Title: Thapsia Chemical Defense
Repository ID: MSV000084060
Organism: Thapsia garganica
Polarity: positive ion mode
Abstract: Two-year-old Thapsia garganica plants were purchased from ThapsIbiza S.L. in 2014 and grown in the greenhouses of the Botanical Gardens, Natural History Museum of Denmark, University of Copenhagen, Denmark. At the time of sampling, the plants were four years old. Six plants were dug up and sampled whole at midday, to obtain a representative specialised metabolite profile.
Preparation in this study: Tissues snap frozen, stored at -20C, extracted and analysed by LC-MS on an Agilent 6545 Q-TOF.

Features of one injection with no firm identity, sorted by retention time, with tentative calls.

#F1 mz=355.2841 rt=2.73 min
67.0535 (635, C5H7+), 69.0691 (521, C5H9+), 79.0537 (243, C6H7+), 81.0689 (999, C6H9+), 83.0855 (525, C6H11+), 95.0846 (928, C7H11+), 97.0642 (255, C6H9O+), 107.0853 (208, C8H11+), 109.1003 (695, C8H13+), 111.0788 (182), 119.0853 (263, C9H11+), 121.1009 (249, C9H13+), 123.1163 (280, C9H15+), 133.0999 (291, C10H13+), 135.1144 (159), 149.1312 (205, C11H17+), 161.1310 (284), 163.1478 (180, C12H19+), 175.1478 (305, C13H19+), 245.2264 (517, C18H29+), 263.2363 (480, C18H31O+), 337.2732 (206, C21H37O3+)
Best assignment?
C21H39O4+; most likely C21H38O4 as [M+H]+. No structure assigned. Confidence 0.96.

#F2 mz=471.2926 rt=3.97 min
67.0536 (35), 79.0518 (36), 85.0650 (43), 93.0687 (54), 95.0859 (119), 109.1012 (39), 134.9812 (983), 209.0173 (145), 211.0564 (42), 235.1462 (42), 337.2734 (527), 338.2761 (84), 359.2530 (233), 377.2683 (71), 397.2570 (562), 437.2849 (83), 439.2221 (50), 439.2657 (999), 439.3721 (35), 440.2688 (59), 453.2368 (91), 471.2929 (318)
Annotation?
Mass differences fit CH4O to 439.2657. By mass alone: 95.0859 C7H11+, 93.0687 C7H9+.

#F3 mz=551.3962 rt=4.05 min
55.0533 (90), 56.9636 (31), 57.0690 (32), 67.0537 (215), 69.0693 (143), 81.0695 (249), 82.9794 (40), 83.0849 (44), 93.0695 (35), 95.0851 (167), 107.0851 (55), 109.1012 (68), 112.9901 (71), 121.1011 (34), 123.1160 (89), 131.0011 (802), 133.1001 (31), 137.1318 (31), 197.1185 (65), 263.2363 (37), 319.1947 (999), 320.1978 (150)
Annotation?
By mass alone: 123.1160 C9H15+, 109.1012 C8H13+, 107.0851 C8H11+, 95.0851 C7H11+, 81.0695 C6H9+, 69.0693 C5H9+, 67.0537 C5H7+, 55.0533 C4H7+.

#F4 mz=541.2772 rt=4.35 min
45.0321 (42), 67.0155 (23, C2H4NaO+), 89.0585 (60), 147.1151 (25), 182.0500 (11), 189.0927 (12), 191.0677 (23, C9H12NaO3+), 203.0326 (13, C11H7O4+), 209.0772 (17, C9H14NaO4+), 262.0431 (103, C11H11NaO6+•), 263.0514 (165, C11H12NaO6+), 263.8566 (9), 267.1570 (29), 301.2132 (28, C18H30NaO2+), 327.1976 (37), 328.2045 (13), 341.1582 (22), 389.2233 (29), 397.1622 (135, C21H26NaO6+), 398.1605 (10), 523.2332 (12), 541.2770 (999, C29H42NaO8+ precursor)
What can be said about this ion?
Best ion formula, uncertain: C29H42NaO8+. Confidence 0.57.

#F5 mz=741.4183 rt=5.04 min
95.0851 (41, C7H11+), 109.1005 (36), 113.0528 (37), 167.1439 (32), 205.1950 (32), 223.2026 (48, C13H28NaO+), 249.0556 (40), 269.2111 (32), 283.2257 (109, C17H31O3+), 297.1819 (329, C18H26NaO2+), 307.1515 (41, C15H24NaO5+), 325.2336 (38), 341.1731 (700), 342.1764 (51), 375.2155 (93), 379.2472 (140, C22H35O5+), 385.1615 (92), 397.1971 (81, C22H30NaO5+), 455.1922 (33), 697.4281 (999, C39H62NaO9+), 697.5663 (33), 698.4344 (91)
Best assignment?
Best ion formula, uncertain: C40H62NaO11+. This scan alone may not settle the call. Confidence 0.64.

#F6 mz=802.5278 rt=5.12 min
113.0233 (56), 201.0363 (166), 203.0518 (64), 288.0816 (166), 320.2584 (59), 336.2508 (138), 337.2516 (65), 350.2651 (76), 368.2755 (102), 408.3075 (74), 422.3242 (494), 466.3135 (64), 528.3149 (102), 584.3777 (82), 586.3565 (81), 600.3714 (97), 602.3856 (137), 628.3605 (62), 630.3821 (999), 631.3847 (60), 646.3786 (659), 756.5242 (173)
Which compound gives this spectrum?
Mass differences fit CH2O2 to 756.5242. By mass alone: 113.0233 C5H5O3+.

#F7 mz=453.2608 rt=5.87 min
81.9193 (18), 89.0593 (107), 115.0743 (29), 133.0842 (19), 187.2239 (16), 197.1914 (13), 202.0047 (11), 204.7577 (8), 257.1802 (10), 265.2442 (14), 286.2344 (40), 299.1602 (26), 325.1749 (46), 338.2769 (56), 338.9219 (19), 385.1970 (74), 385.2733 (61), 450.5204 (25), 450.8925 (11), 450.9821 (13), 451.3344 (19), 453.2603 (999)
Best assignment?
Mass differences fit C5H8 to 385.1970. By mass alone: 89.0593 C4H9O2+. Commonly read as 89.0593 (polyethylene glycol unit), though other structures fit.

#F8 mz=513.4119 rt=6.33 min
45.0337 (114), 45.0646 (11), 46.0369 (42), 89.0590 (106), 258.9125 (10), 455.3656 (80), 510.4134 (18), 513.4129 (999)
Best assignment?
By mass alone: 89.0590 C4H9O2+, 45.0337 C2H5O+. Commonly read as 89.0590 (polyethylene glycol unit), though other structures fit.

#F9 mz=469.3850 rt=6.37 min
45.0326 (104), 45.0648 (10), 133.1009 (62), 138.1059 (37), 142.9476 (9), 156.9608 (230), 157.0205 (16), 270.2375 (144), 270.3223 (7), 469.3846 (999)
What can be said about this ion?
By mass alone: 133.1009 C10H13+, 45.0326 C2H5O+.

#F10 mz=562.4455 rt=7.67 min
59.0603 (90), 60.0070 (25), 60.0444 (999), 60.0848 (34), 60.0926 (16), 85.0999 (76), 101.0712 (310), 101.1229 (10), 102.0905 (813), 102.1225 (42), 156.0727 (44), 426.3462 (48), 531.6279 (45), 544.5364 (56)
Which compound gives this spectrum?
By mass alone: 101.0712 C4H9N2O+, 60.0444 C2H6NO+, 59.0603 C2H7N2+.

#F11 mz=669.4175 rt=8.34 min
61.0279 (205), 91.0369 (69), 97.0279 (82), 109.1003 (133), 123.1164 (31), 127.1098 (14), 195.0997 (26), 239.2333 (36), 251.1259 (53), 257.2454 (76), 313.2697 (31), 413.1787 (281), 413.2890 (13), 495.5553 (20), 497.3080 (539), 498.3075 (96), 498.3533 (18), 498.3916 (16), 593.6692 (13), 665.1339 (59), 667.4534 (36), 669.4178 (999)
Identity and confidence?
By mass alone: 123.1164 C9H15+, 109.1003 C8H13+, 61.0279 C2H5O2+.

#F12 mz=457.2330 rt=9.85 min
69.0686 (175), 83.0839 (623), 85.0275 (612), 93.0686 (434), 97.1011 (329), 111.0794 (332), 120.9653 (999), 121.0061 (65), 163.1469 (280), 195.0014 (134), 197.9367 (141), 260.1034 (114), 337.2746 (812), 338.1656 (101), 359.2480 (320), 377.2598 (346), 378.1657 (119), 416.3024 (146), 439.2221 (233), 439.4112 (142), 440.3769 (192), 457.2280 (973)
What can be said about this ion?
Mass differences fit H2O to 439.2221. By mass alone: 163.1469 C12H19+, 97.1011 C7H13+, 85.0275 C4H5O2+.
